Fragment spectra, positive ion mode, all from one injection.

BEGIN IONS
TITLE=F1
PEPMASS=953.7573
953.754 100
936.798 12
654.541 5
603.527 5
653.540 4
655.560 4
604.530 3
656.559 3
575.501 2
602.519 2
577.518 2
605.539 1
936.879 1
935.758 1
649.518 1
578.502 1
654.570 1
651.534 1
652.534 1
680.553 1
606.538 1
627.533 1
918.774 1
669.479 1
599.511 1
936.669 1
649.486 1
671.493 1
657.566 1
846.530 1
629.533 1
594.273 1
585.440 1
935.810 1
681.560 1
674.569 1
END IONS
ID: Ion formula C61H102NaO6+; adduct and structure open. This ion alone may not settle the call. Retention time: 619 s.

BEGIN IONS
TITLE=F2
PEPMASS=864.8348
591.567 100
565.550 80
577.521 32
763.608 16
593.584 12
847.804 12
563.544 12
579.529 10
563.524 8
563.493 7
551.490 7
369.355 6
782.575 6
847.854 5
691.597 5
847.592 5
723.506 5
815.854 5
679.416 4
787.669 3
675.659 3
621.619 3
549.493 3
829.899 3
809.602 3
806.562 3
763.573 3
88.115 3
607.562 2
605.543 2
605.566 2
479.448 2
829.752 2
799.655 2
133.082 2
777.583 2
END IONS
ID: Best ion formula, uncertain: C55H110NO5+. This ion alone may not settle the call. Retention time: 672 s.

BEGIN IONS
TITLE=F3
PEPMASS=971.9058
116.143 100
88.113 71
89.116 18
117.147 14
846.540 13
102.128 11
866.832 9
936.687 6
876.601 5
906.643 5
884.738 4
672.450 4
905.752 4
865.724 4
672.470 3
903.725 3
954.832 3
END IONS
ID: Low-mass fragments fit 116.143 C7H18N+, 102.128 C6H16N+. Retention time: 614 s.

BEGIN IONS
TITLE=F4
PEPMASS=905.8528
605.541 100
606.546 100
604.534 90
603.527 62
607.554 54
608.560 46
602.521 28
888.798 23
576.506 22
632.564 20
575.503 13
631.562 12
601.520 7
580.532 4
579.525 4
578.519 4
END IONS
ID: Best ion formula, uncertain: C58H113O6+. This ion alone may not settle the call. Retention time: 639 s.

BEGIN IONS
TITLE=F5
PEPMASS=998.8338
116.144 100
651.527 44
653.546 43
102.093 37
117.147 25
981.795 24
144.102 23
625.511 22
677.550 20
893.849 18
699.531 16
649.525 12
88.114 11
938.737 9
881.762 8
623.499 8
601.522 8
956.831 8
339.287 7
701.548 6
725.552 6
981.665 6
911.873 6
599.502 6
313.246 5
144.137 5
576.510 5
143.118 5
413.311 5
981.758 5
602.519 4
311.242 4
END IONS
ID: Low-mass fragments fit 144.102 C7H14NO2+, 116.144 C7H18N+. Retention time: 611 s.

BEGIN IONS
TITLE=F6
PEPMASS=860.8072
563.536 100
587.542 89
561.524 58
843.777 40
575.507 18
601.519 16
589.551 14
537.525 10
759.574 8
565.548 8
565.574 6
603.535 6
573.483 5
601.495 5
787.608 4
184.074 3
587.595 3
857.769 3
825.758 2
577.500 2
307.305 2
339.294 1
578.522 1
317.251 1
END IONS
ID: Ion formula C55H106NO5+; adduct and structure open. Class: Glycerolipids. A better scan would help confirm this. Confidence 0.97. Retention time: 645 s.
Annotated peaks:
- m/z 843.777 C55H103O5+ (loss of NH3)
- m/z 603.535 C39H71O4+
- m/z 587.542 C39H71O3+
- m/z 561.524 C37H69O3+
- m/z 537.525 C35H69O3+

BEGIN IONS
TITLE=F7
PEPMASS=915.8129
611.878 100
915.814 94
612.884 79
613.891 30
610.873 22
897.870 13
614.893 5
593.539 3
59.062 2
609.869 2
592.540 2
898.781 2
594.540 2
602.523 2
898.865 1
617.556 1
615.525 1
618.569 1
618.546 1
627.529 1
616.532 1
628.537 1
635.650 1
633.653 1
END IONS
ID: Best ion formula, uncertain: C57H107N2O6+. This ion alone may not settle the call. Some main peaks are unassigned, so the spectrum may be mixed. Retention time: 626 s.

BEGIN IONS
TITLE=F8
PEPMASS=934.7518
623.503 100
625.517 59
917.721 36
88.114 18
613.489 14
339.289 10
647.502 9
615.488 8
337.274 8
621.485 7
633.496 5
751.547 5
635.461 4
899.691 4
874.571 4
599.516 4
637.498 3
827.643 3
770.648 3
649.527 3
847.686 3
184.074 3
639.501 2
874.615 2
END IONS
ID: Best ion formula, uncertain: C59H100NO7+. Retention time: 571 s.
Annotated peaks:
- m/z 917.721 C59H97O7+ (loss of NH3)
- m/z 751.547 C47H75O7+
- m/z 647.502 C43H67O4+
- m/z 625.517 C41H69O4+
- m/z 623.503 C41H67O4+
- m/z 621.485 C41H65O4+
- m/z 339.289 C21H39O3+
- m/z 337.274 C21H37O3+

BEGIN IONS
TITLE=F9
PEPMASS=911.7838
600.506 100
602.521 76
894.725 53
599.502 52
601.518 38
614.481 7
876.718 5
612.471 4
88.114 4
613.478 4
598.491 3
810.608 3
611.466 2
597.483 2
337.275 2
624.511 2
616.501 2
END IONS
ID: Best ion formula, uncertain: C58H104NO6+. What was isolated is the M+1 isotope of that ion. Retention time: 573 s.

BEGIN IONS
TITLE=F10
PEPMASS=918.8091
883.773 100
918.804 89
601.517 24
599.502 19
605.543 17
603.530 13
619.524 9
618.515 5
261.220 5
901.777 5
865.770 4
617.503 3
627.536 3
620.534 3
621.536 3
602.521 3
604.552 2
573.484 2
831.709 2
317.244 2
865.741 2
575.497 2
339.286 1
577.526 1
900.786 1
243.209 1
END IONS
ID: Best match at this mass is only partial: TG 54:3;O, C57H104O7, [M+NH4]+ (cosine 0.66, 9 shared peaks). Losses from the precursor: H2O + NH3 to 883.773. Retention time: 570 s.

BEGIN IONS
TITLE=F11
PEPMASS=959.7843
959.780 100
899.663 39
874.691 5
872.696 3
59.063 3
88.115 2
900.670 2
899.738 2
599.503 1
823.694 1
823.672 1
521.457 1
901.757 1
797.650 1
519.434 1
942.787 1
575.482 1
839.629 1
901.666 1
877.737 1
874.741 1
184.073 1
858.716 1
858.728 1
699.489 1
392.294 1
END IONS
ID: Best ion formula, uncertain: C61H103N2O6+. This ion alone may not settle the call. Retention time: 591 s.

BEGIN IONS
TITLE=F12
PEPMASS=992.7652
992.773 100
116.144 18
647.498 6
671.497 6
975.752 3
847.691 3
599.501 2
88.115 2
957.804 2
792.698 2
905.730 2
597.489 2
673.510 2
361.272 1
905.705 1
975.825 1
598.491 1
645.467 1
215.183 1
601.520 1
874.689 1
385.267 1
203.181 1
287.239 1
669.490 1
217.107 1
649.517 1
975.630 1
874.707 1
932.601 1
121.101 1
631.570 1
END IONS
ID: Best ion formula, uncertain: C65H102NO6+. A better scan would help confirm this. Retention time: 588 s.

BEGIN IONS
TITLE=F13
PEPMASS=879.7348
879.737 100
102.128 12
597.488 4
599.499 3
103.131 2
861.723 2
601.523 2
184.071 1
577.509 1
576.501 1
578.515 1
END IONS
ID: Best ion formula, uncertain: C55H100NaO6+. A better scan would help confirm this. Retention time: 603 s.

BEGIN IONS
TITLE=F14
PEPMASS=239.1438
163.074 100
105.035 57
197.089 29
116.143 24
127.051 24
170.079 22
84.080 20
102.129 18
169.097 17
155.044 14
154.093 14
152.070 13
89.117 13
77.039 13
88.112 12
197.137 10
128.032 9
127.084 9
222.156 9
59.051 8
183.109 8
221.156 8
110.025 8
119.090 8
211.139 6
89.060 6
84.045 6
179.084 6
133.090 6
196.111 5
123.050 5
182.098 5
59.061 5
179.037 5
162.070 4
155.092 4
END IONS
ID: Low-mass fragments fit 89.060 C4H9O2+, 88.112 C5H14N+, 77.039 C6H5+. Retention time: 671 s.

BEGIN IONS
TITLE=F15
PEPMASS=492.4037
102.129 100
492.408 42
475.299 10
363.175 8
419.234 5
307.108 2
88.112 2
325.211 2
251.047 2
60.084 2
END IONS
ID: Ranked ion formulas (unconfirmed): C30H54NO4+ 0.50. Low-mass fragments fit 102.129 C6H16N+. Retention time: 576 s.

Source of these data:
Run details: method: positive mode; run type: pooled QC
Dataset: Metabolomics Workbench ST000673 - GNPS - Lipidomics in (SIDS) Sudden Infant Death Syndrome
